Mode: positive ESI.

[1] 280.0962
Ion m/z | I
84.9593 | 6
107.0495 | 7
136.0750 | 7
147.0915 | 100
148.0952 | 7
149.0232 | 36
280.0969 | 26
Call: Fragments with one fitting formula: 147.0915 C9H11N2+, 107.0495 C7H7O+. Eluted at 2.2 min.

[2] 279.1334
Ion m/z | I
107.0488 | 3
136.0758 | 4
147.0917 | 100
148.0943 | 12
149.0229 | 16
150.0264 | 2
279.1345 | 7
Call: [M+H]+ of C14H18N2O4, probably alpha-ribazole, Cc1cc2ncn(C3OC(CO)C(O)C3O)c2cc1C. (p = 0.80). Eluted at 2.9 min.
Possible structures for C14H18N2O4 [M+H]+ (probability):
  alpha-ribazole, Cc1cc2ncn(C3OC(CO)C(O)C3O)c2cc1C: 0.80
  not listed: 0.20
Annotated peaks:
  147.0917: C9H11N2+ (*n1cnc2cc(C)c(C)cc21)
  149.0229: C8H5O3+
  279.1345: C14H19N2O4+ (precursor)

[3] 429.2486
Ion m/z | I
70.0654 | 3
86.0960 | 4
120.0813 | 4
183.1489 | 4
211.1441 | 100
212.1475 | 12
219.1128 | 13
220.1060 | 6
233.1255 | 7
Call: Ion formula probably C23H33N4O4+. This spectrum alone may not be enough to confirm it. (p = 0.52). Eluted at 3.4 min.
Annotated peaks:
  120.0813: C8H10N+
  183.1489: C10H19N2O+
  211.1441: C11H19N2O2+
  219.1128: C12H15N2O2+

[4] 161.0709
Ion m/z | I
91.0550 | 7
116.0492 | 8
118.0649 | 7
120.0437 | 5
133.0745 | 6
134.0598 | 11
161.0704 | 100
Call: The ion is C9H9N2O+. This scan alone may not settle the call. (p = 0.98). Eluted at 4.0 min.
Annotated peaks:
  91.0550: C7H7+ loss of C2H2N2O
  116.0492: C8H6N+ loss of CH3NO
  118.0649: C8H8N+ loss of HNCO
  120.0437: C7H6NO+ loss of C2H3N
  134.0598: C8H8NO+ loss of HCN
  161.0704: C9H9N2O+ (precursor)

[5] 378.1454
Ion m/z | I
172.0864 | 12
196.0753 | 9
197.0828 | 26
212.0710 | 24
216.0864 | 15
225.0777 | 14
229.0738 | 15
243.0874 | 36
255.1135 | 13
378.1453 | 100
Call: Ranked ion formulas (unconfirmed): C16H25N3NaO4S+ 0.16. Fragments with one fitting formula: 172.0864 C10H10N3+. Eluted at 4.1 min.

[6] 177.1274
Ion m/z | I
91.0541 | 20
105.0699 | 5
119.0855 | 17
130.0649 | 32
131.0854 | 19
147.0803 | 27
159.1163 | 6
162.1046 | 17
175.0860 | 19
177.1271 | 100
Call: Likely formula C12H16O ([M+H]+, ion C12H17O+). (p = 0.84). Eluted at 5.2 min.
Annotated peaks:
  91.0541: C7H7+ loss of C5H10O
  105.0699: C8H9+ loss of C4H8O
  119.0855: C9H11+ loss of C3H6O
  131.0854: C10H11+ loss of C2H6O
  147.0803: C10H11O+ loss of C2H6
  159.1163: C12H15+ loss of H2O
  162.1046: C11H14O+•
  177.1271: C12H17O+ (precursor)

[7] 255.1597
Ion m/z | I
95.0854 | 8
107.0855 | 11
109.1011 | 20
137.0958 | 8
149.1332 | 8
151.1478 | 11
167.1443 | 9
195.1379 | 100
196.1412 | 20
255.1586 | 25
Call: Likely formula C14H22O4 ([M+H]+, ion C14H23O4+). (p = 0.88). Eluted at 8.3 min.
Annotated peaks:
  95.0854: C7H11+
  107.0855: C8H11+
  109.1011: C8H13+
  137.0958: C9H13O+
  149.1332: C11H17+
  151.1478: C11H19+
  195.1379: C12H19O2+ loss of C2H4O2
  255.1586: C14H23O4+ (precursor)

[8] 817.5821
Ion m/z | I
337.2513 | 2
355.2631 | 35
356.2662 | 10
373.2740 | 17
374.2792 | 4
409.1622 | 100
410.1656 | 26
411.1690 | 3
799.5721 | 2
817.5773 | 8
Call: The ion is C48H81O10+. Eluted at 9.1 min.

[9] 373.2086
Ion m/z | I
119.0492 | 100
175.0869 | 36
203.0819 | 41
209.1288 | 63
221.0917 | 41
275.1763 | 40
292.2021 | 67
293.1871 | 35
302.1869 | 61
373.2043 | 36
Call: Not annotated. Eluted at 9.6 min.

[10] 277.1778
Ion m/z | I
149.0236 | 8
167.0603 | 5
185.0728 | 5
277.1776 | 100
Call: Ion formula probably C15H26NaO3+. Another ion of the same compound would help confirm this. Eluted at 9.6 min.

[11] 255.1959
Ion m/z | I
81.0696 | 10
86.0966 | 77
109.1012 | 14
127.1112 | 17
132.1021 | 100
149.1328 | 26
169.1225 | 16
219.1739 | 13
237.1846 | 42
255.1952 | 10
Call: Mass differences fit H2O to 237.1846, 2 H2O to 219.1739. Fragments with one fitting formula: 169.1225 C10H17O2+, 149.1328 C11H17+, 109.1012 C8H13+, 81.0696 C6H9+. Eluted at 9.6 min.

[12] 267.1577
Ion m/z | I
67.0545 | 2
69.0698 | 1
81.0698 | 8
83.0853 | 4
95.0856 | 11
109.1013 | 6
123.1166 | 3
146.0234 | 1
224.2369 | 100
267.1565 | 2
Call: Ion formula probably C15H23O4+. This spectrum alone may not be enough to confirm it. Much of the strong signal is not assigned to this ion. Eluted at 9.9 min.

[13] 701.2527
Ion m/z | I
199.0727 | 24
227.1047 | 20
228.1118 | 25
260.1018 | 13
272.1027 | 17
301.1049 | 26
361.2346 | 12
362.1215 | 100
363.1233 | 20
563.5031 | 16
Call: Ranked ion formulas (unconfirmed): C32H42N2NaO14+ 0.10. Eluted at 12.2 min.

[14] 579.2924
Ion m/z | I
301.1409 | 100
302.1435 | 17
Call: The ion is C32H44NaO8+. (p = 0.91). Eluted at 13.4 min.
Annotated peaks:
  301.1409: C16H22NaO4+

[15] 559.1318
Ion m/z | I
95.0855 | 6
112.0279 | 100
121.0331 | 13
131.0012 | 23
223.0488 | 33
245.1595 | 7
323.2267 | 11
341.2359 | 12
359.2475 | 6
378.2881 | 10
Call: Fragments with one fitting formula: 95.0855 C7H11+. Eluted at 16.0 min.

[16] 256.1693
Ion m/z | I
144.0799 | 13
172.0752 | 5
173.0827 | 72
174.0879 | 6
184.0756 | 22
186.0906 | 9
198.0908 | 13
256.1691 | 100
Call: Ranked ion formulas (unconfirmed): C17H22NO+ 0.96. If right, neutral C17H21NO, [M+H]+. If C17H22NO+: fragments: 198.0908 C13H12NO+, 186.0906 C12H12NO+, 184.0756 C12H10NO+, 172.0752 C11H10NO+, 144.0799 C10H10N+. Eluted at 19.9 min.

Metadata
Organism or sample type: Burkholderia
Instrument: impact
Sample metadata: medium: LB; time: 48 h; extract: ethyl acetate
Data set: Burkholderia trimethoprim LB
Tags: Burkholderia, Trimethoprim
